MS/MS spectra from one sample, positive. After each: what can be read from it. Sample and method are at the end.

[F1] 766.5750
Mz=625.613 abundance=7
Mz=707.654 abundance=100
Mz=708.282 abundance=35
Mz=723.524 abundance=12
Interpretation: Ion formula probably C44H81NO7P+. This scan alone may not settle the call. Much of the strong signal is not assigned to this ion. RT 21.5 min.

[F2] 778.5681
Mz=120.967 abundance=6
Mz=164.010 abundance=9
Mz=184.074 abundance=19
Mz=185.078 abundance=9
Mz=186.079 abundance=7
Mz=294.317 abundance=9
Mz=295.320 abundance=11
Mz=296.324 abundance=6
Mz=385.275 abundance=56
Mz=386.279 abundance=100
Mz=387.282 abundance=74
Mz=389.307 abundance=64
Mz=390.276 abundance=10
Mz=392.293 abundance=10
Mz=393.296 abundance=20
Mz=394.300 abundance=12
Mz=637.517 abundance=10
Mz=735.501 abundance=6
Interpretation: Ion formula probably C45H79NO7P+. What was isolated is the M+2 isotope of that ion. RT 21.6 min.

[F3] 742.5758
Mz=146.982 abundance=20 annotation=C2H5NaO4P+
Mz=537.527 abundance=34 annotation=C35H69O3+
Mz=559.508 abundance=10 annotation=C35H68NaO3+
Mz=683.502 abundance=100 annotation=C37H73NaO7P+ loss of C3H9N
Mz=742.576 abundance=31 annotation=C40H82NNaO7P+ precursor
Interpretation: C40H82NNaO7P+; most likely C40H82NO7P as [M+Na]+. No structure assigned. Class: Glycerophospholipids. RT 21.6 min.

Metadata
Source: Homo sapiens
Mass spectrometer: LTQ Orbitrap Velos
Preparation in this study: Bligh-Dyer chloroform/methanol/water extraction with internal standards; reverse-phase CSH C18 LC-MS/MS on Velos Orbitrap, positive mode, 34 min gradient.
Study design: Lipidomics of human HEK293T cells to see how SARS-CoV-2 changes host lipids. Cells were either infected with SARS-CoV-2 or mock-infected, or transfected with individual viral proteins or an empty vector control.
Time: 48 h
Material: cells
Strain: HEK293T
Treatment: viral protein NSP7 plasmid
Title: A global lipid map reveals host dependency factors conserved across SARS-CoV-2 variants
